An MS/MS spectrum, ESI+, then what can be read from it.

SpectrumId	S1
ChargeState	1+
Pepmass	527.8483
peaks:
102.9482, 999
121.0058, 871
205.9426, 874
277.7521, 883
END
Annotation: Likely inorganic or metal-containing ion. Confidence 0.65. It comes off at 5 s. CE 50.

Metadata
Sample origin: Escherichia coli
Mass spectrometer: Thermo Orbitrap Exploris 240
Material: culture supernatant
Time: 4 h
Dose: 4x MIC
Strain: clinical isolate
Data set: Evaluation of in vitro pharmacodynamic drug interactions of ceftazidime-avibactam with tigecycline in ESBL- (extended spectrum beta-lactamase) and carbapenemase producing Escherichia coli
